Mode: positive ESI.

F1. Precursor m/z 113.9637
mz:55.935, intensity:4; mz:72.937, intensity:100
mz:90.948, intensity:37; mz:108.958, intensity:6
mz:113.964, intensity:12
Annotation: Reads as iron adduct ion (FeC2H4NO+). (p = 0.96). Elutes at 0.3 min.

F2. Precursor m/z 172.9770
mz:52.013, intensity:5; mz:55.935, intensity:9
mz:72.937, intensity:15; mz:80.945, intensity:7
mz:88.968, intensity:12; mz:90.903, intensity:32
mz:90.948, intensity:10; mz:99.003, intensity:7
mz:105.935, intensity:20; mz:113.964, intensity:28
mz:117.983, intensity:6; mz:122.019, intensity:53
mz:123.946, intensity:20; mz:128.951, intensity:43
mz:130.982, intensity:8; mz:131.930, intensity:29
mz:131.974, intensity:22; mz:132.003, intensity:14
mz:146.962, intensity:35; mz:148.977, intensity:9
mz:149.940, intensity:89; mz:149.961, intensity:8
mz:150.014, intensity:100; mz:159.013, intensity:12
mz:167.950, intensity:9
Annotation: Reads as inorganic or metal-containing ion. (p = 0.80). Elutes at 0.3 min.

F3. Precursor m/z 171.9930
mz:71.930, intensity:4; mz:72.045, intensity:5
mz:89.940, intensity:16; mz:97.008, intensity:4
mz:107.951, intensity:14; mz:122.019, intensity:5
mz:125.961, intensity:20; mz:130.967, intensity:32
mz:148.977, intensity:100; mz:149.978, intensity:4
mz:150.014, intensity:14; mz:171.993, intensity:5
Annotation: Reads as inorganic or metal-containing ion. (p = 0.80). Elutes at 0.1 min.

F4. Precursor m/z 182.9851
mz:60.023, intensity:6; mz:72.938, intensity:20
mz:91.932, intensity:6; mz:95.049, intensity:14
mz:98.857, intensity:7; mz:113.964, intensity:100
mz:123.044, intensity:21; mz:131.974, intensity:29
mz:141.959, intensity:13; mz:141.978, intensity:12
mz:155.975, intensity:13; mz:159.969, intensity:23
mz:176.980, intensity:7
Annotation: Reads as inorganic or metal-containing ion. (p = 0.80). Elutes at 0.1 min.

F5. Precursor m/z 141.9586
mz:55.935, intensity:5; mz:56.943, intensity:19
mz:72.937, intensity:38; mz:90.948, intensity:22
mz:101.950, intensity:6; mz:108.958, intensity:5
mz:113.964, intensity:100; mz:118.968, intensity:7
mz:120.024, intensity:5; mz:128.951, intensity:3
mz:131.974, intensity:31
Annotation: Reads as inorganic or metal-containing ion. (p = 0.80). Elutes at 0.3 min.

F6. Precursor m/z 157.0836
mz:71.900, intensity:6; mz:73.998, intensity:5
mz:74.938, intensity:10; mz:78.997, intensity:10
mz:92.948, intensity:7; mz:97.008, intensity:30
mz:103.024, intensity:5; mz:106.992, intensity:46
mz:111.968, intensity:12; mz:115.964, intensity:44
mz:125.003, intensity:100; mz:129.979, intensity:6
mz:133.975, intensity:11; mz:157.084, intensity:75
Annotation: Tentative composition C6H14NaO3+. This spectrum alone may not be enough to confirm it. Some main peaks are unassigned, so the spectrum may be mixed. Elutes at 0.5 min.

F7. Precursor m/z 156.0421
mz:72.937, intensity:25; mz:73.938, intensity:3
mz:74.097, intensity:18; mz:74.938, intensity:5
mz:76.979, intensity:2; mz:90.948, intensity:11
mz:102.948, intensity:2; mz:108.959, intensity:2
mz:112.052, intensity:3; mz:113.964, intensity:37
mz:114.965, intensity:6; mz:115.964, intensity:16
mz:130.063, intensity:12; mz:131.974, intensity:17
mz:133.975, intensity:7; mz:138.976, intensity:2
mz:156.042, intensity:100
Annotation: Reads as inorganic or metal-containing ion. This scan alone may not settle the call. (p = 0.78). Elutes at 0.2 min.

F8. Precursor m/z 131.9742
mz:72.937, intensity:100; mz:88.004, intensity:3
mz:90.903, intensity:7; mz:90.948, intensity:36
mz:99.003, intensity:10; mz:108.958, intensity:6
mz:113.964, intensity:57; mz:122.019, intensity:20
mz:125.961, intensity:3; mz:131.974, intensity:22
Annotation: Reads as inorganic or metal-containing ion. (p = 0.80). Elutes at 0.4 min.

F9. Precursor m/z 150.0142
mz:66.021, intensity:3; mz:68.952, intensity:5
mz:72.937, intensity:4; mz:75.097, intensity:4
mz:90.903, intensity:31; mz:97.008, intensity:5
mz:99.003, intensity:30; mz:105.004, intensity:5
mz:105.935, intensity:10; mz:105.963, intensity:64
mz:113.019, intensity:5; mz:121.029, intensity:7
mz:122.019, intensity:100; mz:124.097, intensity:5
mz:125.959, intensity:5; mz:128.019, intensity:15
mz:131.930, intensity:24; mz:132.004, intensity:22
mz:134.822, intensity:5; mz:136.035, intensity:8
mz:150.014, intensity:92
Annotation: Reads as inorganic or metal-containing ion. This scan alone may not settle the call. (p = 0.78). Elutes at 0.3 min.

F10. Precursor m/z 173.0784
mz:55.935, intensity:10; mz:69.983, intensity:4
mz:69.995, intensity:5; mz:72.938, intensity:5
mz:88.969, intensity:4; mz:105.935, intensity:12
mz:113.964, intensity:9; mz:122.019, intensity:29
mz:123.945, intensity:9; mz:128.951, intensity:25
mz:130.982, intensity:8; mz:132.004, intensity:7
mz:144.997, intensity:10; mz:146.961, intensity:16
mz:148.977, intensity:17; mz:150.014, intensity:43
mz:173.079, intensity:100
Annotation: Reads as inorganic or metal-containing ion. This scan alone may not settle the call. (p = 0.78). Elutes at 0.4 min.

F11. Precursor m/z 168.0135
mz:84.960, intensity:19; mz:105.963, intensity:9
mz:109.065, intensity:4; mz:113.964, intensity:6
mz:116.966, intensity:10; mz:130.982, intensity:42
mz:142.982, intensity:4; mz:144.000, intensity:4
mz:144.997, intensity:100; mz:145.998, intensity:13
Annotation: Reads as inorganic or metal-containing ion. This scan alone may not settle the call. (p = 0.78). Elutes at 0.4 min.

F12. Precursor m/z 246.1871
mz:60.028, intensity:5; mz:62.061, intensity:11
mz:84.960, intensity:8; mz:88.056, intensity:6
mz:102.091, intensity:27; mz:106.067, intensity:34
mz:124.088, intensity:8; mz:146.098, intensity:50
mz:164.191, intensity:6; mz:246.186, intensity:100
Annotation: Unknown. Elutes at 0.3 min.

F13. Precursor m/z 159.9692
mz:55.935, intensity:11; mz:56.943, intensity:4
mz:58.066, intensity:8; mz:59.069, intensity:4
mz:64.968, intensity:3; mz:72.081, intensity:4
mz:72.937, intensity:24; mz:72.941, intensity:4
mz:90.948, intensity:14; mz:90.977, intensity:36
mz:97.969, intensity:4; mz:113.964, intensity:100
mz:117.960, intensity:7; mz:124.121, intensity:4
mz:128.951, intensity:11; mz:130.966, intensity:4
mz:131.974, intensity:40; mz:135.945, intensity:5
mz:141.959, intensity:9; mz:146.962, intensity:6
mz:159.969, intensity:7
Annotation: Reads as inorganic or metal-containing ion. (p = 0.80). Elutes at 0.3 min.

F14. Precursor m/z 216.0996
mz:80.948, intensity:30; mz:84.960, intensity:4
mz:90.977, intensity:11; mz:157.026, intensity:100, ion:C8H6NaO2+ (C3H9N lost)
mz:158.029, intensity:4; mz:213.875, intensity:3
mz:216.099, intensity:10, ion:C11H15NNaO2+ precursor
Annotation: Tentative composition C11H15NNaO2+. This scan alone may not settle the call. (p = 0.80). Elutes at 0.3 min.

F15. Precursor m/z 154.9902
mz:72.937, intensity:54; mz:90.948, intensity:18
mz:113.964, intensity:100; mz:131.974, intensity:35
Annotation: Reads as inorganic or metal-containing ion. (p = 0.80). Elutes at 0.1 min.

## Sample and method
Acquired on: Q Exactive
This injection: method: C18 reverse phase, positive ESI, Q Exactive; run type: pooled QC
Data set: SD Zoo - Rhino fecal samples 2019
Repository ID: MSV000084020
